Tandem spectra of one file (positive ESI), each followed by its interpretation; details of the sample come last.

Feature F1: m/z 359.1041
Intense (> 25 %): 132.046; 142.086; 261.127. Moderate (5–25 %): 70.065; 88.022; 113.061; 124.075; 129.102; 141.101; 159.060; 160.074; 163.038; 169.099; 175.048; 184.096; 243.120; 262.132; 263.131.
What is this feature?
[M+H]+ of C11H23N2O7PS, probably Phosphopantetheine, CC(C)(COP(=O)(O)O)C(O)C(=O)NCCC(=O)NCCS. Estimated probability 0.79. Elutes at 0.6 min.
Assigned peaks: 261.127 C11H21N2O3S+ from *CC(C)(C)C(O)C(=O)NCCC(=O)NCCS; 184.096 C9H14NO3+; 175.048 C2H12N2O5P+; 169.099 C6H18O3P+; 142.086 C7H12NO2+; 129.102 C6H13N2O+; 124.075 C7H10NO+; 88.022 C3H6NS+; 70.065 C4H8N+
Candidates for C11H23N2O7PS [M+H]+, with the chance of each: Phosphopantetheine, CC(C)(COP(=O)(O)O)C(O)C(=O)NCCC(=O)NCCS 0.79; not listed 0.21

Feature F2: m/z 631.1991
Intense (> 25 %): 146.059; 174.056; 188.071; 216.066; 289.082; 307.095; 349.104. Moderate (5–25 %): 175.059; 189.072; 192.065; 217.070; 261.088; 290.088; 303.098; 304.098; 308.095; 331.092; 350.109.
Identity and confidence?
C26H35N2O16+; most likely C26H34N2O16 as [M+H]+. No structure assigned. Estimated probability 0.98. Elutes at 0.6 min.
Assigned peaks: 349.104 C16H17N2O7+; 331.092 C16H15N2O6+; 304.098 C19H14NO3+; 303.098 C15H15N2O5+; 290.088 C11H16NO8+; 289.082 C14H13N2O5+; 261.088 C13H13N2O4+; 192.065 C10H10NO3+; 188.071 C11H10NO2+; 174.056 C10H8NO2+; 146.059 C9H8NO+
Candidates for C26H34N2O16 [M+H]+, with the chance of each: O=C(O)CC(NC(=O)CC1C(=O)N(C2OC(CO)C(OC3OC(CO)C(O)C(O)C3O)C(O)C2O)c2ccccc21)C(=O)O 0.10; O=C(O)CC(NC(=O)Cc1cn(C2OC(CO)C(O)C(O)C2OC2OC(CO)C(O)C(O)C2O)c2cccc(O)c12)C(=O)O (in silico) 0.03; not listed 0.87

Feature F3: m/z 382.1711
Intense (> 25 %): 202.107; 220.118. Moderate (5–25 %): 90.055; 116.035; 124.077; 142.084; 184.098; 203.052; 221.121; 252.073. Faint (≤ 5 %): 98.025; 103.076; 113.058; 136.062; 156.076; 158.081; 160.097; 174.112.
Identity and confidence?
Tentatively CC(C)(COC1OC(CO)C(O)C(O)C1O)C(O)C(=O)NCCC(=O)O or a related isomer (C15H27NO10, [M+H]+). Estimated probability 0.56. Elutes at 0.7 min.
Assigned peaks: 220.118 C9H18NO5+; 202.107 C9H16NO4+; 184.098 C9H14NO3+; 116.035 C4H6NO3+; 90.055 C3H8NO2+
Candidates for C15H27NO10 [M+H]+, with the chance of each: CC(C)(COC1OC(CO)C(O)C(O)C1O)C(O)C(=O)NCCC(=O)O 0.24; not listed 0.76

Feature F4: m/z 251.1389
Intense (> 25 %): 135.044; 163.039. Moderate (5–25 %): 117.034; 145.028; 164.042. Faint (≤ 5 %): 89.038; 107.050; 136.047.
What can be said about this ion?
[M+H]+ of C13H18N2O3, probably Caffeoyl putrescin, NCCCCNC(=O)C=Cc1ccc(O)c(O)c1. Estimated probability 0.88. Elutes at 0.8 min.
Assigned peaks: 163.039 C9H7O3+ caffeoyl acylium; 135.044 C8H7O2+ from *C=Cc1ccc(O)c(O)c1; 117.034 C8H5O+
Candidates for C13H18N2O3 [M+H]+, with the chance of each: Caffeoyl putrescin, NCCCCNC(=O)C=Cc1ccc(O)c(O)c1 0.88; not listed 0.12

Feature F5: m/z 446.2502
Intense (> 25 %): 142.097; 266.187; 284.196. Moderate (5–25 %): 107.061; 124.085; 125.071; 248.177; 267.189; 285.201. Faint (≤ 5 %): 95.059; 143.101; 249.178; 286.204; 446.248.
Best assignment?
C20H36N3O8+; most likely C20H35N3O8 as [M+H]+. No structure assigned. Estimated probability 0.80. Elutes at 0.8 min.
Assigned peaks: 446.248 C20H36N3O8+ (precursor); 284.196 C14H26N3O3+; 266.187 C14H24N3O2+; 248.177 C16H24O2+•; 142.097 C6H12N3O+; 125.071 C6H9N2O+; 107.061 C6H7N2+

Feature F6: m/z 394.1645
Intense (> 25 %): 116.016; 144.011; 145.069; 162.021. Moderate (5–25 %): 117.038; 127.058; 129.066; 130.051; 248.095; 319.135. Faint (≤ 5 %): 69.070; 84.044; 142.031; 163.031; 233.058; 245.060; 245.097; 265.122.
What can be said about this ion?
Tentatively CCCC(O)CSCC(NC(=O)CCC(N)C(=O)O)C(=O)NCC(=O)O or a related isomer (C15H27N3O7S, [M+H]+). Estimated probability 0.52. Elutes at 1.0 min.
Assigned peaks: 248.095 C10H18NO4S+; 162.021 C5H8NO3S+; 145.069 C7H13OS+; 144.011 C5H6NO2S+; 142.031 C6H8NOS+; 130.051 C5H8NO3+; 129.066 C5H9N2O2+; 127.058 C7H11S+; 117.038 C5H9OS+; 116.016 C4H6NOS+
Candidates for C15H27N3O7S [M+H]+, with the chance of each: NC(CCC(=O)NC(CSCCCCCO)C(=O)NCC(=O)O)C(=O)O 0.09; CC(C)(CCO)SCC(NC(=O)CCC(N)C(=O)O)C(=O)NCC(=O)O 0.09; CCCC(O)CSCC(NC(=O)CCC(N)C(=O)O)C(=O)NCC(=O)O 0.05; not listed 0.77

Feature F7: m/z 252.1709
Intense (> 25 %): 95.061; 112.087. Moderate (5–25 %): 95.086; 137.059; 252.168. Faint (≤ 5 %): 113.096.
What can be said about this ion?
Best ion formula, uncertain: C13H22N3O2+. This ion alone may not settle the call. Estimated probability 0.57. Elutes at 1.0 min.
Assigned peaks: 252.168 C13H22N3O2+ (precursor); 137.059 C8H9O2+; 112.087 C5H10N3+; 95.086 C7H11+; 95.061 C5H7N2+

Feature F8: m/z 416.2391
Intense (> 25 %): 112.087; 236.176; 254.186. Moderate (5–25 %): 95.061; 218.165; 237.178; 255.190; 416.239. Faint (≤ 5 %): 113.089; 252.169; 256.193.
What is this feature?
C19H34N3O7+; most likely C19H33N3O7 as [M+H]+. No structure assigned. Estimated probability 0.81. Elutes at 1.0 min.
Assigned peaks: 416.239 C19H34N3O7+ (precursor); 254.186 C13H24N3O2+; 236.176 C13H22N3O+; 218.165 C13H20N3+; 112.087 C5H10N3+; 95.061 C5H7N2+

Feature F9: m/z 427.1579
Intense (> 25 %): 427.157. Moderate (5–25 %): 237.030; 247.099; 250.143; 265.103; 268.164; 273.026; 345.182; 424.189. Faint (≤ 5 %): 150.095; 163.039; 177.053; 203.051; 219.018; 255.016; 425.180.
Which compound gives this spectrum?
Best ion formula, uncertain: C16H23N6O8+. This spectrum alone may not be enough to confirm it. Estimated probability 0.59. Elutes at 1.0 min.
Assigned peaks: 427.157 C16H23N6O8+ (precursor); 273.026 C13H7NO6+•; 268.164 C11H20N6O2+•; 265.103 C9H17N2O7+; 203.051 C3H11N2O8+; 177.053 C8H7N3O2+•; 163.039 C9H7O3+
Candidates for C16H22N6O8 [M+H]+, with the chance of each: CC(O)C(NC(=O)N(C)c1ncnc2c1ncn2C1OC(CO)C(O)C1O)C(=O)O 0.27; not listed 0.73

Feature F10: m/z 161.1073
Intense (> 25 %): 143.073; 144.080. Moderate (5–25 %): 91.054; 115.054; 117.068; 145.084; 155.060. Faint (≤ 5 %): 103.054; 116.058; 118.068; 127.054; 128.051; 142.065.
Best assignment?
[M+H]+ of C10H12N2, probably Tryptamine, NCCc1c[nH]c2ccccc12. Estimated probability 0.83. Elutes at 1.2 min.
Assigned peaks: 144.080 C10H10N+; 143.073 C10H9N+•; 115.054 C9H7+; 103.054 C8H7+; 91.054 C7H7+
Candidates for C10H12N2 [M+H]+, with the chance of each: Tryptamine, NCCc1c[nH]c2ccccc12 0.83; not listed 0.17

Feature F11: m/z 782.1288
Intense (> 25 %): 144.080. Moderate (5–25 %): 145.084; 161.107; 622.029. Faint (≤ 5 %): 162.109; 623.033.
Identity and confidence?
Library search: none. No confident formula. Small ions: 161.107 C10H13N2+, 144.080 C10H10N+. Elutes at 1.2 min.

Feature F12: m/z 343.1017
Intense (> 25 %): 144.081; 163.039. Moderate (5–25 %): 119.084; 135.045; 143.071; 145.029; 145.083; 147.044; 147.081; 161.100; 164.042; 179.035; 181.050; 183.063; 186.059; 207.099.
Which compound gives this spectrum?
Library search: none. Candidate ion formulas, none certain: C14H14F3N4O3+ (score 0.15, explains 85%). Neutral losses: C6H10O5 to 181.050, C6H12O6 to 163.039. Elutes at 1.2 min.

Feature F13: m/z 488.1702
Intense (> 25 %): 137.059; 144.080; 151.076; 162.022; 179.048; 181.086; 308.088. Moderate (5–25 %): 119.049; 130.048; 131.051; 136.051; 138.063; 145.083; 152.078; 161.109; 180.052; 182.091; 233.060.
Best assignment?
C20H30N3O9S+; most likely C20H29N3O9S as [M+H]+. No structure assigned. Likely class: Carboxylic acids and derivatives. This scan alone may not settle the call. Estimated probability 0.88. Elutes at 1.2 min.
Assigned peaks: 308.088 C13H14N3O6+; 181.086 C10H13O3+; 162.022 C5H8NO3S+; 144.080 C10H10N+; 137.059 C8H9O2+; 136.051 C6H6N3O+; 119.049 C8H7O+
Candidates for C20H29N3O9S [M+H]+, with the chance of each: COc1cc(C(CCO)SCC(NC(=O)CCC(N)C(=O)O)C(=O)NCC(=O)O)ccc1O (in silico) 0.15; COc1cc(CC(CO)SCC(NC(=O)CCC(N)C(=O)O)C(=O)NCC(=O)O)ccc1O 0.05; not listed 0.80

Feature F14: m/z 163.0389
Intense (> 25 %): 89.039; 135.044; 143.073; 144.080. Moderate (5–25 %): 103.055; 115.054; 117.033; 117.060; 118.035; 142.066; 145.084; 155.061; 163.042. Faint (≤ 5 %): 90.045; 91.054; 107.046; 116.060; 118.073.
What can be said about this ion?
Best ion formula, uncertain: C9H7O3+. Much of the strong signal is not assigned to this ion. Elutes at 1.3 min.

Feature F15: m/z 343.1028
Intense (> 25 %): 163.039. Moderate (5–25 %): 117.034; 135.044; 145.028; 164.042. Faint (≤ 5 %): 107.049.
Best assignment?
Tentatively Caffeic acid hexoside, O=C(C=Cc1ccc(O)c(O)c1)OC1OC(CO)C(O)C(O)C1O or a related isomer (C15H18O9, [M+H]+). Estimated probability 0.60. Elutes at 1.3 min.
Assigned peaks: 163.039 C9H7O3+; 145.028 C9H5O2+; 135.044 C8H7O2+; 117.034 C8H5O+
Candidates for C15H18O9 [M+H]+, with the chance of each: Caffeic acid hexoside, O=C(C=Cc1ccc(O)c(O)c1)OC1OC(CO)C(O)C(O)C1O 0.60; Caffeic acid 3-glucoside, O=C(O)C=Cc1ccc(O)c(OC2OC(CO)C(O)C(O)C2O)c1 0.04; not listed 0.36

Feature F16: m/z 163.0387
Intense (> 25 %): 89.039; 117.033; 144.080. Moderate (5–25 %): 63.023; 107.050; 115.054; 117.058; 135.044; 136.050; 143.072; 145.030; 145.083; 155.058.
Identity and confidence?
Best ion formula, uncertain: C9H7O3+. Estimated probability 0.54. Elutes at 1.4 min.
Assigned peaks: 135.044 C8H7O2+; 117.033 C8H5O+; 89.039 C7H5+; 63.023 C5H3+
Candidates for C9H8O4 [M+H-H2O]+, with the chance of each: Caffeic acid, O=C(O)C=Cc1ccc(O)c(O)c1 0.30; not listed 0.70

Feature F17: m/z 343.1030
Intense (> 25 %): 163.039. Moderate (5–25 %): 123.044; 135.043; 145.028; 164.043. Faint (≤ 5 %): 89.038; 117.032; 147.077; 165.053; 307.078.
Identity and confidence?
Tentatively Caffeic acid hexoside, O=C(C=Cc1ccc(O)c(O)c1)OC1OC(CO)C(O)C(O)C1O or a related isomer (C15H18O9, [M+H]+). Estimated probability 0.60. Elutes at 1.4 min.
Assigned peaks: 163.039 C9H7O3+; 145.028 C9H5O2+; 135.043 C8H7O2+; 123.044 C7H7O2+
Candidates for C15H18O9 [M+H]+, with the chance of each: Caffeic acid hexoside, O=C(C=Cc1ccc(O)c(O)c1)OC1OC(CO)C(O)C(O)C1O 0.60; Caffeic acid 3-glucoside, O=C(O)C=Cc1ccc(O)c(OC2OC(CO)C(O)C(O)C2O)c1 0.04; not listed 0.36

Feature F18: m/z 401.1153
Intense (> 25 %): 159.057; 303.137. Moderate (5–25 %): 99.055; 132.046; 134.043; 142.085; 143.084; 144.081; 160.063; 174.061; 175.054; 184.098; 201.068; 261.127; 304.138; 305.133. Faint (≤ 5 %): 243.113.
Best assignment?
Tentatively S-acetylphosphopantotheine, CC(=O)SCCNC(=O)CCNC(=O)C(O)C(C)(C)COP(=O)(O)O (C13H25N2O8PS, [M+H]+). Estimated probability 0.67. Elutes at 1.4 min.
Assigned peaks: 303.137 C13H23N2O4S+; 261.127 C11H21N2O3S+; 243.113 C12H20O3P+; 201.068 C9H14O3P+; 184.098 C9H14NO3+; 175.054 C6H11N2O2S+; 144.081 C10H10N+; 99.055 C4H7N2O+
Candidates for C13H25N2O8PS [M+H]+, with the chance of each: S-acetylphosphopantotheine, CC(=O)SCCNC(=O)CCNC(=O)C(O)C(C)(C)COP(=O)(O)O 0.67; not listed 0.33

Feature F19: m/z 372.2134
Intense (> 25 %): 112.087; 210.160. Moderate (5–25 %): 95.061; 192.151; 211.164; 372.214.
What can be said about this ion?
C17H30N3O6+; most likely C17H29N3O6 as [M+H]+. No structure assigned. Estimated probability 0.80. Elutes at 1.6 min.
Assigned peaks: 372.214 C17H30N3O6+ (precursor); 210.160 C11H20N3O+; 112.087 C5H10N3+; 95.061 C5H7N2+
Candidates for C17H29N3O6 [M+H]+, with the chance of each: CCCCCC(=O)NCCc1cncn1C1OC(CO)C(O)C(O)C1O (in silico) 0.13; not listed 0.87

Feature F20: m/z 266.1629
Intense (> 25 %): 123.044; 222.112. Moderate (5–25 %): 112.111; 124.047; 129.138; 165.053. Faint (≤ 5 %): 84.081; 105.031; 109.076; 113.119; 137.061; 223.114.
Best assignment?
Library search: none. No confident formula. Small ions: 129.138 C7H17N2+, 112.111 C7H14N+. Elutes at 1.7 min.

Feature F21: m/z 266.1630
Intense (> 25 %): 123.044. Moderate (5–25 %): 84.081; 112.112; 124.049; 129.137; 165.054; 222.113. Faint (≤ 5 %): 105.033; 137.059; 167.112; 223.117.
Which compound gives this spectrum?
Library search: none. No confident formula. Small ions: 112.112 C7H14N+, 84.081 C5H10N+. Elutes at 1.7 min.

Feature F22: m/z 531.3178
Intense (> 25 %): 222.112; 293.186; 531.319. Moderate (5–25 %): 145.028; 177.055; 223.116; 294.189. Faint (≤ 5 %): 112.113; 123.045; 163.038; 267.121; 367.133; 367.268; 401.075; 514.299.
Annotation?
[M+H]+ of C28H42N4O6, probably Kukoamine A, O=C(CCc1ccc(O)c(O)c1)NCCCNCCCCNCCCNC(=O)CCc1ccc(O)c(O)c1. Estimated probability 0.82. Elutes at 1.7 min.
Assigned peaks: 531.319 C28H43N4O6+ (precursor); 293.186 C16H25N2O3+ from *CCCCNCCCNC(=O)CCc1ccc(O)c(O)c1; 222.112 C12H16NO3+ from *CCCNC(=O)CCc1ccc(O)c(O)c1; 177.055 C10H9O3+; 145.028 C9H5O2+; 123.045 C7H7O2+ from *Cc1ccc(O)c(O)c1
Candidates for C28H42N4O6 [M+H]+, with the chance of each: Kukoamine A, O=C(CCc1ccc(O)c(O)c1)NCCCNCCCCNCCCNC(=O)CCc1ccc(O)c(O)c1 0.82; Kukoamine B, NCCCN(CCCCNCCCNC(=O)CCc1ccc(O)c(O)c1)C(=O)CCc1ccc(O)c(O)c1 0.14; not listed 0.04

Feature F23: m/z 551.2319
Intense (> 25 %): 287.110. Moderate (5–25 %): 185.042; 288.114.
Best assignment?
Best ion formula, uncertain: C22H40NaO14+. Estimated probability 0.70. Elutes at 1.7 min.
Assigned peaks: 287.110 C11H20NaO7+; 185.042 C6H10NaO5+

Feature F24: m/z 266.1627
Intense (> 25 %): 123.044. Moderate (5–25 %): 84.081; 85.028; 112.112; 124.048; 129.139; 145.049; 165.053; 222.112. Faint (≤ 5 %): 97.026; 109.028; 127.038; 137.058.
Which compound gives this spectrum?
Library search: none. No confident formula. Small ions: 112.112 C7H14N+, 84.081 C5H10N+. Elutes at 1.8 min.

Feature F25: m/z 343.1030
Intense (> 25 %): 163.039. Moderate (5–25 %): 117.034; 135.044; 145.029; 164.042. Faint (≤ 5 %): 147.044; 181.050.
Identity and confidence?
Tentatively Caffeic acid hexoside, O=C(C=Cc1ccc(O)c(O)c1)OC1OC(CO)C(O)C(O)C1O or a related isomer (C15H18O9, [M+H]+). Estimated probability 0.60. Elutes at 1.8 min.
Assigned peaks: 163.039 C9H7O3+; 145.029 C9H5O2+; 135.044 C8H7O2+; 117.034 C8H5O+
Candidates for C15H18O9 [M+H]+, with the chance of each: Caffeic acid hexoside, O=C(C=Cc1ccc(O)c(O)c1)OC1OC(CO)C(O)C(O)C1O 0.60; Caffeic acid 3-glucoside, O=C(O)C=Cc1ccc(O)c(OC2OC(CO)C(O)C(O)C2O)c1 0.04; not listed 0.36

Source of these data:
Source given for the study: food metagenome
Acquired on: maXis
Preparation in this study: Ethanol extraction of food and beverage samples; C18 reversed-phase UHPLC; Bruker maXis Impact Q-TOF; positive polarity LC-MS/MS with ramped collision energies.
Extract: ethanol
Method: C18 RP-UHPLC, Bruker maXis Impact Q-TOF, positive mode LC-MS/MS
Material: food and beverage
Study: Global Foodomics dataset 3500
